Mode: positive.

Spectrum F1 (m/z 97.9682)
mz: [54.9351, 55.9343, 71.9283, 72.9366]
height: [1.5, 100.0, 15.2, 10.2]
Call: Reads as inorganic or metal-containing ion. Estimated probability 0.80. RT = 0.1 min

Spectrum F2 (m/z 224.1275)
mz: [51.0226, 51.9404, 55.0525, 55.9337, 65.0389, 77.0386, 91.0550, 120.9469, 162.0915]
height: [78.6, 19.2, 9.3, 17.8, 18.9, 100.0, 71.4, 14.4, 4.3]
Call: The ion is C12H18NO3+. A better scan would help confirm this. Estimated probability 0.98. RT = 0.2 min.
Fragment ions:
- 162.0915: C10H12NO+ (C2H6O2 lost)
- 91.0550: C7H7+
- 77.0386: C6H5+
- 65.0389: C5H5+
- 55.0525: C4H7+
- 51.0226: C4H3+

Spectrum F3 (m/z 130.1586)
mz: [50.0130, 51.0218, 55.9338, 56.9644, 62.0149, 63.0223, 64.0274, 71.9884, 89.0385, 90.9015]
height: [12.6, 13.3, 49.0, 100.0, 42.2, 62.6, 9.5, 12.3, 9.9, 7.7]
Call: Best ion formula, uncertain: C8H20N+. A better scan would help confirm this. Some main peaks are unassigned, so the spectrum may be mixed. RT = 0.3 min

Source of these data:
Species: Antarctic bacteria
Acquired on: Agilent QTOF
Sample: medium: ISP4
Dataset: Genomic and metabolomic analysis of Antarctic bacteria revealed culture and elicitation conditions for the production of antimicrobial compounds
